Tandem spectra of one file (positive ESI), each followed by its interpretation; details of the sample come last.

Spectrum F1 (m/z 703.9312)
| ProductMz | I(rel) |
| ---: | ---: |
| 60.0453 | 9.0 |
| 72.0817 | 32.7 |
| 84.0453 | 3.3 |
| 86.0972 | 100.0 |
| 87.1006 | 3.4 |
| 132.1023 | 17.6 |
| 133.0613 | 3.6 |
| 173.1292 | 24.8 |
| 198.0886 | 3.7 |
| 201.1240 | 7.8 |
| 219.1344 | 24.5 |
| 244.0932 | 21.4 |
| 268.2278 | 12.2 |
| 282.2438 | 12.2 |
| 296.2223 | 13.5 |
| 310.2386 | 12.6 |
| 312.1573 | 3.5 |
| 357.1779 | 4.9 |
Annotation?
Low-mass fragments fit 173.1292 C8H17N2O2+, 132.1023 C6H14NO2+, 86.0972 C5H12N+. Commonly read as 86.0972 (leucine or isoleucine immonium), though other structures fit. It comes off at 17.1 min.

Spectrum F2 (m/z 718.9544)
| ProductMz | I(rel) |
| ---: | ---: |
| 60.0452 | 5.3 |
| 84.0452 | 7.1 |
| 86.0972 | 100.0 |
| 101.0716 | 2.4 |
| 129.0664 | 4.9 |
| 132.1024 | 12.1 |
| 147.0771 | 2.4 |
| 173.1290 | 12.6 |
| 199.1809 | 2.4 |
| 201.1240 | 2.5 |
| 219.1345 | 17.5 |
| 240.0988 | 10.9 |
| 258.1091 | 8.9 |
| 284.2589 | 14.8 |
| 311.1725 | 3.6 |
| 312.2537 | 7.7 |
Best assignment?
Low-mass fragments fit 173.1290 C8H17N2O2+, 132.1024 C6H14NO2+, 86.0972 C5H12N+, 84.0452 C4H6NO+. Commonly read as 86.0972 (leucine or isoleucine immonium), though other structures fit. It comes off at 17.1 min.

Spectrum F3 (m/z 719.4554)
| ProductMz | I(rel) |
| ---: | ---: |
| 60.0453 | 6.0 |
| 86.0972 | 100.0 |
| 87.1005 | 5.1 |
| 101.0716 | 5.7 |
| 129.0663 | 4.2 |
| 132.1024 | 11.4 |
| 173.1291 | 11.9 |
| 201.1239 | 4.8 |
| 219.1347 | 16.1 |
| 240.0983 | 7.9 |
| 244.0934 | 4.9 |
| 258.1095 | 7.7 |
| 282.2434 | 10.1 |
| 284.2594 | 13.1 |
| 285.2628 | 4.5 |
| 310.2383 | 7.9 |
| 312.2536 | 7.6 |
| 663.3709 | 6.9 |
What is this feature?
Low-mass fragments fit 173.1291 C8H17N2O2+, 132.1024 C6H14NO2+, 101.0716 C4H9N2O+, 86.0972 C5H12N+. Commonly read as 86.0972 (leucine or isoleucine immonium), though other structures fit. It comes off at 17.1 min.

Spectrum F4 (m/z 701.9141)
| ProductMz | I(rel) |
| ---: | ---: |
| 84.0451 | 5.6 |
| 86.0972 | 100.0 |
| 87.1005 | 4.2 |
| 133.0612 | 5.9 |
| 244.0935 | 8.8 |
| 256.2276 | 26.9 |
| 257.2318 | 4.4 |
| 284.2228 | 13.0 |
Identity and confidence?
Low-mass fragments fit 86.0972 C5H12N+, 84.0451 C4H6NO+. Commonly read as 86.0972 (leucine or isoleucine immonium), though other structures fit. It comes off at 17.2 min.

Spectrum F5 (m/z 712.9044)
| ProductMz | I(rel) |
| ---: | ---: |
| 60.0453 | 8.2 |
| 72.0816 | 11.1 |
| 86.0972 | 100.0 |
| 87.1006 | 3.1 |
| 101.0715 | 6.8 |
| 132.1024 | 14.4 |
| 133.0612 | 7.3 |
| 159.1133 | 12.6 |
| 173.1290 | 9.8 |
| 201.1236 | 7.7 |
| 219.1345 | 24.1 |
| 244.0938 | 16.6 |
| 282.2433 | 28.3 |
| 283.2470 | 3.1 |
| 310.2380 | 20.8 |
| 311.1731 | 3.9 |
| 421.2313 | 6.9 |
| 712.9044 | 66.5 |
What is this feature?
Low-mass fragments fit 173.1290 C8H17N2O2+, 159.1133 C7H15N2O2+, 132.1024 C6H14NO2+, 101.0715 C4H9N2O+, 86.0972 C5H12N+. Commonly read as 86.0972 (leucine or isoleucine immonium), though other structures fit. It comes off at 17.2 min.

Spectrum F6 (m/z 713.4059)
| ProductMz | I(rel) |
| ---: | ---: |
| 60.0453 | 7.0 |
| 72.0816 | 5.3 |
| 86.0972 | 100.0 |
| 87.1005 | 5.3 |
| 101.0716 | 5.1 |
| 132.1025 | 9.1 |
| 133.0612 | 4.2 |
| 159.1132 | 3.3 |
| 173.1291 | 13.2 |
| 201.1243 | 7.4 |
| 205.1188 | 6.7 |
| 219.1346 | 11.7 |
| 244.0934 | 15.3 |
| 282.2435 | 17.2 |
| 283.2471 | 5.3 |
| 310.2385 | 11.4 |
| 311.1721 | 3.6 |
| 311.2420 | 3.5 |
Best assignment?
Low-mass fragments fit 173.1291 C8H17N2O2+, 132.1025 C6H14NO2+, 101.0716 C4H9N2O+, 86.0972 C5H12N+. Commonly read as 86.0972 (leucine or isoleucine immonium), though other structures fit. It comes off at 17.2 min.

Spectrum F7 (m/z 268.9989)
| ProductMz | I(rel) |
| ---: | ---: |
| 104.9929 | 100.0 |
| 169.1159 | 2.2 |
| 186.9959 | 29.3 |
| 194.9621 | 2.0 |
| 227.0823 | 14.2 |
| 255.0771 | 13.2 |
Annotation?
Probably not a sample metabolite as such: salt cluster ion, C6H9O6Na4+. Confidence 0.96. It comes off at 17.3 min.

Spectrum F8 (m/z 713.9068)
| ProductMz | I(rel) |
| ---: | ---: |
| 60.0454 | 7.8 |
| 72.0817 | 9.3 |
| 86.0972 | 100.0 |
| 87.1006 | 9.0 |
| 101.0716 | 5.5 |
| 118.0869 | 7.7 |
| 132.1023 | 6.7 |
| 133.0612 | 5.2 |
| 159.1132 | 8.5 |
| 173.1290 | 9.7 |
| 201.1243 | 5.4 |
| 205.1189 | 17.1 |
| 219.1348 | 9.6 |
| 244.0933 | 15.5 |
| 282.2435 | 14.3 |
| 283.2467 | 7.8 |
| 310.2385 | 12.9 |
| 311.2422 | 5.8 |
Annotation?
Low-mass fragments fit 173.1290 C8H17N2O2+, 159.1132 C7H15N2O2+, 132.1023 C6H14NO2+, 118.0869 C5H12NO2+, 101.0716 C4H9N2O+, 86.0972 C5H12N+. Commonly read as 86.0972 (leucine or isoleucine immonium), though other structures fit. It comes off at 17.3 min.

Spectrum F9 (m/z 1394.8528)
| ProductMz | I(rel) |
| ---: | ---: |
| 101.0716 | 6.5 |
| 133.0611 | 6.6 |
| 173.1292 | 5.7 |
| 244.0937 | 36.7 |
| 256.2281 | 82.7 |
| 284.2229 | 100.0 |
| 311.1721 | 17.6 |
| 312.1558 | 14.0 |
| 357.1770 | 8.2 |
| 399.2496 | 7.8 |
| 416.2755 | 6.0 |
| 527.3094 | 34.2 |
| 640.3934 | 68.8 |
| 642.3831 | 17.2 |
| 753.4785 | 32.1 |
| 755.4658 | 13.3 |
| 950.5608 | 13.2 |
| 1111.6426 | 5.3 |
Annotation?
Tentatively Gacamide A, CCCCCCCC(O)CC(=O)NC(CC(C)C)C(=O)NC(CC(=O)O)C(=O)NC(CCC(N)=O)C(=O)NC(C(=O)NC(CC(C)C)C(=O)NC(CCC(N)=O)C(=O)NC1COC(=O)C(C(C)CC)NC(=O)C(CO)NC(=O)C(CC(C)C)NC(=O)C(CC(C)C)NC1=O)C(C)CC or a related isomer (C66H115N13O19, [M+H]+). Class: Peptidomimetics. Confidence 0.51. It comes off at 17.3 min.
Peaks: 399.2496 = C20H35N2O6+; 357.1770 = C14H29O10+; 312.1558 = C14H22N3O5+; 284.2229 = C16H30NO3+; 256.2281 = C15H30NO2+; 244.0937 = C9H14N3O5+; 173.1292 = C8H17N2O2+; 133.0611 = C4H9N2O3+; 101.0716 = C4H9N2O+

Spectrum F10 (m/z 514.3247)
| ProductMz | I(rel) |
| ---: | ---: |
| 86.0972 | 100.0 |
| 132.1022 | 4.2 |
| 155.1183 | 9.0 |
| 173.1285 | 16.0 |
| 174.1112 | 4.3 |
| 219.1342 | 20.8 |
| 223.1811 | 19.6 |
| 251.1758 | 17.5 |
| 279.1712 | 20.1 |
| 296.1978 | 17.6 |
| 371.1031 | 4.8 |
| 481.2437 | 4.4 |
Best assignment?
Ion formula probably C24H44N5O7+. Confidence 0.69. It comes off at 17.3 min.
Peaks: 296.1978 = C15H26N3O3+; 279.1712 = C15H23N2O3+; 251.1758 = C14H23N2O2+; 223.1811 = C13H23N2O+; 219.1342 = C9H19N2O4+; 173.1285 = C8H17N2O2+; 155.1183 = C8H15N2O+; 132.1022 = C6H14NO2+; 86.0972 = C5H12N+

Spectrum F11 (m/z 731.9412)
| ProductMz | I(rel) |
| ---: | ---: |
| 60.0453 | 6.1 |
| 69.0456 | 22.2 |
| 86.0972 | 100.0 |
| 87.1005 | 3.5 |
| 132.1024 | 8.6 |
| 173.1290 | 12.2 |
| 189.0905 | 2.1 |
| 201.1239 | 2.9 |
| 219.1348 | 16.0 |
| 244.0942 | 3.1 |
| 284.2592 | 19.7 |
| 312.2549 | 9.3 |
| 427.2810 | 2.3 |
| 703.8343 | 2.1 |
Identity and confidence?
Low-mass fragments fit 173.1290 C8H17N2O2+, 132.1024 C6H14NO2+, 86.0972 C5H12N+. Commonly read as 86.0972 (leucine or isoleucine immonium), though other structures fit. It comes off at 17.6 min.

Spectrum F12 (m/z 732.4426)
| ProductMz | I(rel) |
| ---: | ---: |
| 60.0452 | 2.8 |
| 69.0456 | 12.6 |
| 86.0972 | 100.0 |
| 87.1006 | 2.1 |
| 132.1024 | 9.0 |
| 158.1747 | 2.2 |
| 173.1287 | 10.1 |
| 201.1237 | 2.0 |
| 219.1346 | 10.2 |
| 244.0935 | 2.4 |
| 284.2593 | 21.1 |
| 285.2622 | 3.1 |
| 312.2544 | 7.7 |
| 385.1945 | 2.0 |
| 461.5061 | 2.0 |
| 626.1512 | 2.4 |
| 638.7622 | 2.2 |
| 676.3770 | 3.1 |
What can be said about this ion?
Low-mass fragments fit 173.1287 C8H17N2O2+, 132.1024 C6H14NO2+, 86.0972 C5H12N+. Commonly read as 86.0972 (leucine or isoleucine immonium), though other structures fit. Formula candidates: C37H63N3NaO10+ (score 0.09, explains 62%). It comes off at 17.6 min.

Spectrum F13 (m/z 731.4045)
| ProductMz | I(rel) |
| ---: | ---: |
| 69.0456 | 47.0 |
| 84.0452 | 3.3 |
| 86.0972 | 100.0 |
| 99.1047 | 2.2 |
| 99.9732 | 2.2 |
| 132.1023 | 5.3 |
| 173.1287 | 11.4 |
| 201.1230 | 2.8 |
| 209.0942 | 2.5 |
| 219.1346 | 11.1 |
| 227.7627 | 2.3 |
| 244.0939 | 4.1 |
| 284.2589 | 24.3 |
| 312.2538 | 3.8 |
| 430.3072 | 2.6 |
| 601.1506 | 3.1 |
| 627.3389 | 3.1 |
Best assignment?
Low-mass fragments fit 173.1287 C8H17N2O2+, 132.1023 C6H14NO2+, 86.0972 C5H12N+. Commonly read as 86.0972 (leucine or isoleucine immonium), though other structures fit. It comes off at 17.6 min.

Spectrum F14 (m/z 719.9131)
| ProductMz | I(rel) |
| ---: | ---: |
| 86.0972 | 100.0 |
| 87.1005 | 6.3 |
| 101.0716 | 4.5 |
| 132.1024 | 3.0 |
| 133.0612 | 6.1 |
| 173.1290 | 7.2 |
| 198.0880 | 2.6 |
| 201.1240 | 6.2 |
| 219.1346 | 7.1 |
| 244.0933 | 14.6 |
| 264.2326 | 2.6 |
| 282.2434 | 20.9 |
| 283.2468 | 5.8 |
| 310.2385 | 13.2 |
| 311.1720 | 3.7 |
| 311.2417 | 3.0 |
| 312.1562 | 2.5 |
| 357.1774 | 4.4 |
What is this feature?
Low-mass fragments fit 173.1290 C8H17N2O2+, 86.0972 C5H12N+. Commonly read as 86.0972 (leucine or isoleucine immonium), though other structures fit. It comes off at 17.9 min.

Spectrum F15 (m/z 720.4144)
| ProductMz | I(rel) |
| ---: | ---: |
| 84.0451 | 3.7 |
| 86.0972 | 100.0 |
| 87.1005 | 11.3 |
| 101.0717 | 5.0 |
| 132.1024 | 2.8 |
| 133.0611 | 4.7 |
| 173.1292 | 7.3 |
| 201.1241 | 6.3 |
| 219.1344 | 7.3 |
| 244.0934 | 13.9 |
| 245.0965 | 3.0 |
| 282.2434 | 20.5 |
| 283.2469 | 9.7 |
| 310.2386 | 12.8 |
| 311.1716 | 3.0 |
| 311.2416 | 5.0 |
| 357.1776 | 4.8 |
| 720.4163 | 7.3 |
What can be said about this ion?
Low-mass fragments fit 173.1292 C8H17N2O2+, 101.0717 C4H9N2O+, 86.0972 C5H12N+. Commonly read as 86.0972 (leucine or isoleucine immonium), though other structures fit. It comes off at 18.0 min.

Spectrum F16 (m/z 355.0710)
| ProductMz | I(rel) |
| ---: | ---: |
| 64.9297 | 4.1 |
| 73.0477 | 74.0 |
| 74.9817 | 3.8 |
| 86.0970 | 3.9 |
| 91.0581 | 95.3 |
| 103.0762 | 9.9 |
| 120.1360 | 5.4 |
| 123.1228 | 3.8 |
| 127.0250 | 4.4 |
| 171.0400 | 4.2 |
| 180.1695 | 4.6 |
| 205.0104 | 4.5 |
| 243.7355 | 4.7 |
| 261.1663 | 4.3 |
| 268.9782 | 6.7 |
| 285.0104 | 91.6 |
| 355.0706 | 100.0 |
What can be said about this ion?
Reads as siloxane background ion. Confidence 0.95. It comes off at 18.2 min.

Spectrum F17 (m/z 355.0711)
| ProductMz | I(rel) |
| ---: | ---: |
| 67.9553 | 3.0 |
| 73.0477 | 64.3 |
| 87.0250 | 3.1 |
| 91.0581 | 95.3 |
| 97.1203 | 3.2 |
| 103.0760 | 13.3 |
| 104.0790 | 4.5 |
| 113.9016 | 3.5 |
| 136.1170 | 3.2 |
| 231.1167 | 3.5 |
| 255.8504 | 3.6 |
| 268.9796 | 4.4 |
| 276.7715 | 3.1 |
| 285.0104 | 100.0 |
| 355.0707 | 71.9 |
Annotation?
Reads as siloxane background ion. Confidence 0.95. It comes off at 18.9 min.

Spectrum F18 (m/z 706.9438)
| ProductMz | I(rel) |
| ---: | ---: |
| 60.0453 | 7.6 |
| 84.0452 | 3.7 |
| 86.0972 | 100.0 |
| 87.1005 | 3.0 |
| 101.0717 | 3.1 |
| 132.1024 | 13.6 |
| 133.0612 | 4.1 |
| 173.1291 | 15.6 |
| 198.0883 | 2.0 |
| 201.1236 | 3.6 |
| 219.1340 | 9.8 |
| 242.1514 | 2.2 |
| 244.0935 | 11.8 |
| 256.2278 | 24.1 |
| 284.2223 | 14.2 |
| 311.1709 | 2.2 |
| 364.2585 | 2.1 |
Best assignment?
Low-mass fragments fit 173.1291 C8H17N2O2+, 132.1024 C6H14NO2+, 86.0972 C5H12N+. Commonly read as 86.0972 (leucine or isoleucine immonium), though other structures fit. It comes off at 20.5 min.

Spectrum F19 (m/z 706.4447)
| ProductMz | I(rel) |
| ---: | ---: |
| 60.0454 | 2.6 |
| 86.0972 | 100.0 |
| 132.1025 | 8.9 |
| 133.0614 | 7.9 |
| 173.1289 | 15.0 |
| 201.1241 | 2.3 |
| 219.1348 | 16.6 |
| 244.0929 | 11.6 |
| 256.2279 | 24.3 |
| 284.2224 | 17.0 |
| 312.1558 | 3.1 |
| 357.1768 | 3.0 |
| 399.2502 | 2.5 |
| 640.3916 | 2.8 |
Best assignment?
Low-mass fragments fit 173.1289 C8H17N2O2+, 132.1025 C6H14NO2+, 86.0972 C5H12N+. Commonly read as 86.0972 (leucine or isoleucine immonium), though other structures fit. It comes off at 20.5 min.

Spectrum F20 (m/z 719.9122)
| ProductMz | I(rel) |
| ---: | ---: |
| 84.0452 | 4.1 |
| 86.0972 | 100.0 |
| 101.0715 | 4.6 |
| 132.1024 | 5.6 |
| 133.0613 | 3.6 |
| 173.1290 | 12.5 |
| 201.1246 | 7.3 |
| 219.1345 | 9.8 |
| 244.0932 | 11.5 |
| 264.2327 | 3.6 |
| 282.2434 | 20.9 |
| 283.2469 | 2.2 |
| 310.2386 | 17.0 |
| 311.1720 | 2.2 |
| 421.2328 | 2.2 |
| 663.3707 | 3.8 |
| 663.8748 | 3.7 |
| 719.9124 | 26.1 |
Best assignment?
Low-mass fragments fit 173.1290 C8H17N2O2+, 132.1024 C6H14NO2+, 86.0972 C5H12N+. Commonly read as 86.0972 (leucine or isoleucine immonium), though other structures fit. It comes off at 20.5 min.

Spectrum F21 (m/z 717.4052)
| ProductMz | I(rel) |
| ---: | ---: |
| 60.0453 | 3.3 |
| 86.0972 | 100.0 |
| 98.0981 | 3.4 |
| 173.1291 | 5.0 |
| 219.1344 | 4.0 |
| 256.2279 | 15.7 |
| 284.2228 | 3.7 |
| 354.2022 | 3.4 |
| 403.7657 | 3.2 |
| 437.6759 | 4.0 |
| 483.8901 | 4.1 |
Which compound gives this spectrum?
Low-mass fragments fit 173.1291 C8H17N2O2+, 86.0972 C5H12N+. Commonly read as 86.0972 (leucine or isoleucine immonium), though other structures fit. It comes off at 20.5 min.

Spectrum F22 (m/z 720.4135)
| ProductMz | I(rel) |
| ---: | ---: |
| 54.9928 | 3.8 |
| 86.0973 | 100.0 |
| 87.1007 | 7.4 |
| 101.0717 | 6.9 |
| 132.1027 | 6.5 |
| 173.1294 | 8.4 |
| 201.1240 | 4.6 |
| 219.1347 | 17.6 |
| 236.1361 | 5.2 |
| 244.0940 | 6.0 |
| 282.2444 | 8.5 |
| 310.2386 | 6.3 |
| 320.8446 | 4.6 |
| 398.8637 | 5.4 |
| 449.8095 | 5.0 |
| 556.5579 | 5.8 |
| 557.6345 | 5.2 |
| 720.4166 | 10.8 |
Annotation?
Low-mass fragments fit 173.1294 C8H17N2O2+, 132.1027 C6H14NO2+, 101.0717 C4H9N2O+. It comes off at 20.5 min.

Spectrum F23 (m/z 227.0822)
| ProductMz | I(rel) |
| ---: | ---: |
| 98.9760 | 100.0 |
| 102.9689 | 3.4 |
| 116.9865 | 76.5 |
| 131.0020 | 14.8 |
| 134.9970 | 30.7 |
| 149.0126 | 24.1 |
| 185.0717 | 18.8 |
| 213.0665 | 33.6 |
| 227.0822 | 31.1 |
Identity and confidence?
Ion formula probably C13H11N2O2+. This spectrum alone may not be enough to confirm it. Much of the strong signal is not assigned to this ion. It comes off at 20.7 min.

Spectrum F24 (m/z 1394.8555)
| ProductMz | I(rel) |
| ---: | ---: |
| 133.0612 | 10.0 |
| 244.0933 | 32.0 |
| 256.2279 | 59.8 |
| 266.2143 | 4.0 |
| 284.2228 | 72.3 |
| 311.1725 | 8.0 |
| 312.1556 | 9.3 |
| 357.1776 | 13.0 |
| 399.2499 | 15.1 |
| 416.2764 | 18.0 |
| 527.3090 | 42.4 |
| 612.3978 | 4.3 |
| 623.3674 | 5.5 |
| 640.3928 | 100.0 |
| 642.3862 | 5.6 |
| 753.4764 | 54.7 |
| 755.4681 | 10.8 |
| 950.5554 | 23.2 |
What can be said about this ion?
The ion is C66H116N13O19+. Class: Peptidomimetics. Confidence 0.97. It comes off at 20.8 min.
Peaks: 416.2764 = C20H38N3O6+; 399.2499 = C20H35N2O6+; 311.1725 = C14H23N4O4+; 284.2228 = C16H30NO3+; 256.2279 = C15H30NO2+; 244.0933 = C9H14N3O5+; 133.0612 = C4H9N2O3+

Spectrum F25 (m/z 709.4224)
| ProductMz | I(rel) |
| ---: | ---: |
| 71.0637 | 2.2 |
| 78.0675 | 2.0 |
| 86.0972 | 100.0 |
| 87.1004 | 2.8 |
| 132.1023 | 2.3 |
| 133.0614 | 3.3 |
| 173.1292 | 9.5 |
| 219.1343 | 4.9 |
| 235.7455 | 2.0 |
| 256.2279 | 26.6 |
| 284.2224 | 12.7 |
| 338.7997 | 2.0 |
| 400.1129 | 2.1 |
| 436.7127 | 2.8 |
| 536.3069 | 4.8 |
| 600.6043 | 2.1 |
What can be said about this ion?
Low-mass fragments fit 173.1292 C8H17N2O2+, 86.0972 C5H12N+. Commonly read as 86.0972 (leucine or isoleucine immonium), though other structures fit. Formula candidates: C44H57N2O6+ (score 0.17, explains 65%). It comes off at 20.8 min.

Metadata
Species: Pseudomonas fluorescens
MS platform: Q Exactive
Preparation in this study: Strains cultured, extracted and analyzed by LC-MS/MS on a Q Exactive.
Strain: PgKB31
Title: Tiny Earth JGI strains Batch 1
Repository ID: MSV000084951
